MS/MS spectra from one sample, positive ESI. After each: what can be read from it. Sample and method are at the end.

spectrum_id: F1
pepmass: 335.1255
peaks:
  84.084: 16
  98.975: 7
  121.030: 11  # C7H5O2+
  123.120: 7
  135.113: 13
  149.023: 188  # C8H5O3+ (loss of C11H15NaO)
  181.096: 6
  205.088: 18
  209.126: 9
  223.097: 19  # C12H15O4+ (loss of C7H5Na)
  234.132: 31
  238.864: 7
  251.116: 15
  252.134: 33
  252.176: 9
  252.191: 20
  256.961: 20
  282.254: 27
  317.016: 9
  318.100: 9
  318.268: 35
  335.126: 999  # C19H20NaO4+ (precursor)
Interpretation: Likely Benzyl butyl phthalate, CCCCOC(=O)c1ccccc1C(=O)OCc1ccccc1 or a close isomer (C19H20O4, [M+Na]+). Class: Benzene and substituted derivatives. This ion alone may not settle the call. Retention time: 178 s.

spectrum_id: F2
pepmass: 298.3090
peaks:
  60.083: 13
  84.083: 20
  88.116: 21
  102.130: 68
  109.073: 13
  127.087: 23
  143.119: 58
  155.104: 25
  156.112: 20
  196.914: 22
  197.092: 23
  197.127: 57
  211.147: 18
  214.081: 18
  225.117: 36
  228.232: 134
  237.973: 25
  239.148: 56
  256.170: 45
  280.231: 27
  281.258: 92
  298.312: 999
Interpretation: Unassigned. Retention time: 185 s.

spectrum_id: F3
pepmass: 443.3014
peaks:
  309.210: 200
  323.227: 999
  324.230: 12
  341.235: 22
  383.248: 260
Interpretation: Tentative formulas, best first: C25H39N4O3+ 0.08. Retention time: 190 s.

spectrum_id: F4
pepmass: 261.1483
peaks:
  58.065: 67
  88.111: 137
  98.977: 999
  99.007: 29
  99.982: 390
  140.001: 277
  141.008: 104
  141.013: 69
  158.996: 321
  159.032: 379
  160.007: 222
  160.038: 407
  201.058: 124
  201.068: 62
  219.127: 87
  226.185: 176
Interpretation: Low-mass fragments fit 88.111 C5H14N+, 58.065 C3H8N+. Retention time: 202 s.

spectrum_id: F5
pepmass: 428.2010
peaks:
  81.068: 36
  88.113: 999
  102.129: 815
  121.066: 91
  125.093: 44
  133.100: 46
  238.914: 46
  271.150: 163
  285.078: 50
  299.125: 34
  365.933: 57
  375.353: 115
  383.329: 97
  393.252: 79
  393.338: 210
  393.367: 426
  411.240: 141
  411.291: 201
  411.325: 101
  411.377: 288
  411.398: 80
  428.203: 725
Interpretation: Low-mass fragments fit 121.066 C8H9O+, 102.129 C6H16N+, 88.113 C5H14N+. Retention time: 224 s.

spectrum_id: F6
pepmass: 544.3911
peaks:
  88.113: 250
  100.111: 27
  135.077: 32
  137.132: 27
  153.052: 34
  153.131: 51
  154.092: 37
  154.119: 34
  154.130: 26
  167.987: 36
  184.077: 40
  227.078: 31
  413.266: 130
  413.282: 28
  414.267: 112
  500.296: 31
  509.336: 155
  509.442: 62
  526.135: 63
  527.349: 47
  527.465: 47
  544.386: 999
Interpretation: Low-mass fragments fit 100.111 C6H14N+, 88.113 C5H14N+. Retention time: 225 s.

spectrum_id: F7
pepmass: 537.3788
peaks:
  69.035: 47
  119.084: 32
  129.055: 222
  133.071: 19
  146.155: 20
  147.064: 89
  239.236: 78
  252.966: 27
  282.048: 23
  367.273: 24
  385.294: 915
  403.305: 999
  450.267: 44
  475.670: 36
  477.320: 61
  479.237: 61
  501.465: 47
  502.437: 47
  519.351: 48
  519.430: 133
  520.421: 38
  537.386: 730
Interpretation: Tentative formulas, best first: C31H53O7+ 0.58. The first would be C31H52O7 as [M+H]+. If C31H53O7+: fragments: 477.320 C28H45O6+, 403.305 C22H43O6+, 385.294 C22H41O5+, 239.236 C16H31O+, 147.064 C6H11O4+, 129.055 C6H9O3+. Retention time: 227 s.

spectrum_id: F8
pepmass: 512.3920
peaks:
  133.085: 226
  177.094: 94
  327.201: 816
  333.312: 99  # C23H41O+ (loss of C6H13NO5)
  351.289: 116  # C22H39O3+ (loss of C7H15NO3)
  351.316: 101
  361.312: 103  # C24H41O2+ (loss of C5H13NO4)
  361.350: 112
  379.356: 306  # C25H47O2+ (loss of C4H7NO4)
  407.349: 135  # C26H47O3+ (loss of C3H7NO3)
  417.345: 100
  421.365: 999  # C27H49O3+ (loss of C2H5NO3)
  430.254: 122
  431.353: 180  # C28H47O3+ (loss of CH7NO3)
  449.356: 381
  467.372: 327  # C28H51O5+ (loss of CH3NO)
  467.388: 120
  477.344: 145
  477.364: 214
  477.397: 111
  495.369: 495  # C29H51O6+ (loss of NH3)
  495.391: 351
Interpretation: Best ion formula, uncertain: C29H54NO6+. Retention time: 229 s.

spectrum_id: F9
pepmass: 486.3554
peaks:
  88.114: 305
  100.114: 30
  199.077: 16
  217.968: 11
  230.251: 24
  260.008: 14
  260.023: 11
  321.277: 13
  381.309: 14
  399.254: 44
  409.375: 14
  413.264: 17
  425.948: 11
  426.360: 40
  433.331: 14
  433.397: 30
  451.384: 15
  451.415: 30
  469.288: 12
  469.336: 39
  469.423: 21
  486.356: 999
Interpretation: Best ion formula, uncertain: C28H49NNaO4+. This ion alone may not settle the call. Retention time: 238 s.

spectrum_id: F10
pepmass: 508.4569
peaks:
  71.085: 20
  88.115: 40
  89.065: 38
  89.115: 18
  102.126: 19
  113.134: 10
  117.104: 26
  118.083: 36
  118.122: 10
  133.085: 54
  133.094: 14
  177.114: 76
  203.108: 92
  228.998: 14
  239.145: 87
  309.174: 34
  323.112: 34
  491.432: 830  # C28H59O6+ (loss of NH3)
  508.459: 999  # C28H62NO6+ (precursor)
Interpretation: Tentatively 2-[2-[2-[2-(2-octadecoxyethoxy)ethoxy]ethoxy]ethoxy]ethanol, CCCCCCCCCCCCCCCCCCOCCOCCOCCOCCOCCO or a related isomer (C28H58O6, [M+NH4]+). Class: Organooxygen compounds. Retention time: 270 s.
Ranked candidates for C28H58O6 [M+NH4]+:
2-[2-[2-[2-(2-octadecoxyethoxy)ethoxy]ethoxy]ethoxy]ethanol, CCCCCCCCCCCCCCCCCCOCCOCCOCCOCCOCCO: 0.52
CC(C)CCCCCCCCCCCCCCCOCCOCCOCCOCCOCCO: 0.03
other: 0.45

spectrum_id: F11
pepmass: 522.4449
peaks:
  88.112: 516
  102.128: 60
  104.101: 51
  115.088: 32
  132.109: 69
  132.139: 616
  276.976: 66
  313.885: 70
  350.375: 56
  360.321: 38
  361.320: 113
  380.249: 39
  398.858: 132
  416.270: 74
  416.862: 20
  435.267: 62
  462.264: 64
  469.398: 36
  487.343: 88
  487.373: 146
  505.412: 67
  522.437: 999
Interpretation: Low-mass fragments fit 132.139 C7H18NO+, 102.128 C6H16N+, 88.112 C5H14N+. Retention time: 271 s.

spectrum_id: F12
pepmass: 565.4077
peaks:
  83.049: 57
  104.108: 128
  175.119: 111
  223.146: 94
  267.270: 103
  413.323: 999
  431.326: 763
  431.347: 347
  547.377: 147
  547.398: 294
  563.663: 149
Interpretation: Precursor loses H2O to 547.398. Low-mass fragments fit 104.108 C5H14NO+. Retention time: 273 s.

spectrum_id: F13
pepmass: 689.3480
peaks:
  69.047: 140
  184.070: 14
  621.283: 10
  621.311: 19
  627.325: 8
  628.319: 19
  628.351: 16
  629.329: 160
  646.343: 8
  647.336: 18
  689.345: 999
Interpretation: Precursor loses C2H2O to 647.336, C2H4O2 to 629.329. Retention time: 281 s.

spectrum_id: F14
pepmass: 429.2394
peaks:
  88.112: 30
  89.117: 7
  102.129: 12
  103.131: 11
  137.096: 22
  163.080: 15
  165.091: 679  # C10H13O2+
  179.105: 17
  205.121: 43  # C13H17O2+
  309.048: 19
  342.208: 11
  383.331: 28
  411.354: 7
  412.264: 8
  412.399: 11
  429.240: 999  # C24H38KO4+ (precursor)
Interpretation: Best ion formula, uncertain: C24H38KO4+. This ion alone may not settle the call. Retention time: 298 s.

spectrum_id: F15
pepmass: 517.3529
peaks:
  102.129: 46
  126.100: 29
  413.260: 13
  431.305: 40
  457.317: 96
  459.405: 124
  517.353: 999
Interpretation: Best ion formula, uncertain: C29H50NaO6+. This ion alone may not settle the call. Retention time: 301 s.

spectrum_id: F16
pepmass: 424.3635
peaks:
  57.071: 12
  69.073: 114
  88.113: 122
  89.059: 130
  95.087: 32
  102.130: 74
  133.088: 303
  149.024: 79
  208.167: 94
  239.147: 858  # C10H23O6+ (loss of C12H27N)
  254.156: 77
  323.168: 29
  325.280: 234
  337.193: 30
  337.231: 134
  407.332: 659
  407.395: 33
  424.363: 999  # C22H50NO6+ (precursor)
Interpretation: Best ion formula, uncertain: C22H50NO6+. This spectrum alone may not be enough to confirm it. Retention time: 311 s.

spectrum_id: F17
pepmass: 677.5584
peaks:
  184.073: 362  # C5H15NO4P+
  617.183: 16
  677.560: 999  # C37H78N2O6P+ (precursor)
Interpretation: Likely the lipid SM 32:0;O2 (C37H77N2O6P, [M+H]+). This scan alone may not settle the call. Retention time: 321 s.

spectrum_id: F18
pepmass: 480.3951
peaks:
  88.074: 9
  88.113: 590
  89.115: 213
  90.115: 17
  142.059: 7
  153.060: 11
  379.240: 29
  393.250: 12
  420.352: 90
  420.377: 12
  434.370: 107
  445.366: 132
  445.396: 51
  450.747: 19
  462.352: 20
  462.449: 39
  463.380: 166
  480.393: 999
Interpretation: Best ion formula, uncertain: C29H52NO4+. The selected precursor is its M+2 isotope peak. Retention time: 323 s.

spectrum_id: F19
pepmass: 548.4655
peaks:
  88.113: 41  # C5H14N+
  100.111: 277  # C6H14N+
  101.112: 139
  102.127: 999  # C6H16N+
  119.088: 12
  133.090: 37
  151.100: 13
  157.077: 41
  165.089: 42  # C8H14NaO2+
  317.118: 58
  339.291: 20
  414.322: 66
  429.363: 67
  429.385: 45
  489.242: 108
  489.260: 72
  507.226: 73
  531.278: 199
  531.355: 100
Interpretation: Tentatively the lipid CAR 25:0 (C32H63NO4, [M+Na]+). This ion alone may not settle the call. Retention time: 326 s.

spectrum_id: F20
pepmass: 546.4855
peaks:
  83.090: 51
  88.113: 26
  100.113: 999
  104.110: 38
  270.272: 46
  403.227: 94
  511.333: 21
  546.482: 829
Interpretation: Low-mass fragments fit 100.113 C6H14N+. Tentative formulas, best first: C35H64NO3+ 0.29. Retention time: 329 s.

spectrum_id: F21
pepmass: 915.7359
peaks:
  469.331: 999
  469.362: 495  # C29H50NaO3+
  741.529: 183
  741.559: 105
  752.515: 305
  752.550: 53
  753.521: 105
  855.499: 169
  871.478: 170
  898.556: 58
  915.724: 563
Interpretation: Best ion formula, uncertain: C58H100NaO6+. This scan alone may not settle the call. Retention time: 330 s.

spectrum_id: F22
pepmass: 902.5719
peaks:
  339.289: 49  # C21H39O3+
  625.519: 999
  885.544: 196  # C47H82O13P+ (loss of NH3)
Interpretation: Likely formula C47H81O13P ([M+NH4]+, ion C47H85NO13P+). Class: Glycerophospholipids. Retention time: 333 s.

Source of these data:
Source: Homo sapiens
Material: plasma
Method: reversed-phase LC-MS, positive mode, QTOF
Clinical group: healthy control
Treatment: peak exercise
Data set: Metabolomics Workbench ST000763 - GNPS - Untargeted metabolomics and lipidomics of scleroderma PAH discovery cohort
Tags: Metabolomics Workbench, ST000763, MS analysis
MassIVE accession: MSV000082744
